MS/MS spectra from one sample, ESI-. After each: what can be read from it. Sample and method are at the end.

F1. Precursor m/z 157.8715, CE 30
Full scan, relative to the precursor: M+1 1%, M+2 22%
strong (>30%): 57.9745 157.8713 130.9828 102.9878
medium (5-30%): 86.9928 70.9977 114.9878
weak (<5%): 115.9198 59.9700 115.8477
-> Reads as inorganic or metal-containing ion. tR 8.1 min.

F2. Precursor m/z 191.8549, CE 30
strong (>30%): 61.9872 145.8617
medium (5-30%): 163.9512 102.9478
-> Reads as inorganic or metal-containing ion. The spectrum may be mixed. tR 8.1 min.

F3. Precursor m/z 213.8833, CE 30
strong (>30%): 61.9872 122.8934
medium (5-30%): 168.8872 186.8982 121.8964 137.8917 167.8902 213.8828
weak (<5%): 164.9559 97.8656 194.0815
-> Reads as inorganic or metal-containing ion. tR 8.1 min.

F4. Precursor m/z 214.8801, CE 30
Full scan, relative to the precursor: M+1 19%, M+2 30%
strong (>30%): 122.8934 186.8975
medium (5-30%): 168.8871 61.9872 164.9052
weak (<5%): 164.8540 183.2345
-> Reads as inorganic or metal-containing ion. tR 8.1 min.

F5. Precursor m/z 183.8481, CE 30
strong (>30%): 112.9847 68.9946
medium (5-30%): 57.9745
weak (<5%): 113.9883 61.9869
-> Reads as inorganic or metal-containing ion. The spectrum may be mixed. tR 8.1 min.

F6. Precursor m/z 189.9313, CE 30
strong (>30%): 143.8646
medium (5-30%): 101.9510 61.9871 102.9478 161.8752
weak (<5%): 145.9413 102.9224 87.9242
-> Reads as inorganic or metal-containing ion. The spectrum may be mixed. tR 8.1 min.

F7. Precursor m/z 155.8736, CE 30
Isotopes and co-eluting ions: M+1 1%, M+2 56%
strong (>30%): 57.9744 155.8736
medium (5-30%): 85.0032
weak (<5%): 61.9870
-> Reads as inorganic or metal-containing ion. tR 8.1 min.

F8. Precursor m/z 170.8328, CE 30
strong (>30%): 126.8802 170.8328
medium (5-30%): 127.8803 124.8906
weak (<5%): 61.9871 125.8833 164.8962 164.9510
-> Reads as inorganic or metal-containing ion. The spectrum may be mixed. tR 8.1 min.

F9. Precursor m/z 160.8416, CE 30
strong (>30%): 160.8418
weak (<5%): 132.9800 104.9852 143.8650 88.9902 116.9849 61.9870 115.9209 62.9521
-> Reads as inorganic or metal-containing ion. tR 8.1 min.

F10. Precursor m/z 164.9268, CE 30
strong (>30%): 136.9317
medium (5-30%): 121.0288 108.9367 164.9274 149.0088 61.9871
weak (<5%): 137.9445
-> Reads as inorganic or metal-containing ion. The spectrum may be mixed. tR 8.1 min.

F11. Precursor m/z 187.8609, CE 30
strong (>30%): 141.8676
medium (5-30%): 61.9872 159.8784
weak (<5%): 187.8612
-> Reads as inorganic or metal-containing ion. tR 8.2 min.

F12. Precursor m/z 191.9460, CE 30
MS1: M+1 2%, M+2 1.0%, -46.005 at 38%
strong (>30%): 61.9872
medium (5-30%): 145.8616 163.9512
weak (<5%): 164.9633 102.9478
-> Reads as inorganic or metal-containing ion. tR 8.1 min.

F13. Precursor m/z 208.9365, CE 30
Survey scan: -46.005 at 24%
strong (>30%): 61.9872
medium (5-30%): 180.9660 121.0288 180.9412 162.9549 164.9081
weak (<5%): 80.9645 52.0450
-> Reads as inorganic or metal-containing ion. tR 8.1 min.

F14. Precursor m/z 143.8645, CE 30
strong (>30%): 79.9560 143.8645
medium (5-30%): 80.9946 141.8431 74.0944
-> Reads as inorganic or metal-containing ion. The spectrum may be mixed. tR 8.1 min.

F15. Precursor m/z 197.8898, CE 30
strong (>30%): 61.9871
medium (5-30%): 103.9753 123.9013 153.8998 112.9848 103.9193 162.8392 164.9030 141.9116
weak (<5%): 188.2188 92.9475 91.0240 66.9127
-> Reads as inorganic or metal-containing ion. The spectrum may be mixed. tR 8.1 min.

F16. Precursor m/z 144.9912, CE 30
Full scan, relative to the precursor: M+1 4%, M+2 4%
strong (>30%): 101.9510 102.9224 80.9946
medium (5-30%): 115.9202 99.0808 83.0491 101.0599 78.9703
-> Reads as inorganic or metal-containing ion. tR 8.2 min.

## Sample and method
Organism: Homo sapiens
Mass spectrometer: Thermo Q Exactive Orbitrap
Sample: time: 24 h; method: negative mode, reversed phase; material: cultured cells; strain: T24 bladder cancer cell line; treatment: normoxia (control); chromatography: Reversed phase; Acquity UPLC HSS T3 (150 x 2.1mm,1.8um)
Study: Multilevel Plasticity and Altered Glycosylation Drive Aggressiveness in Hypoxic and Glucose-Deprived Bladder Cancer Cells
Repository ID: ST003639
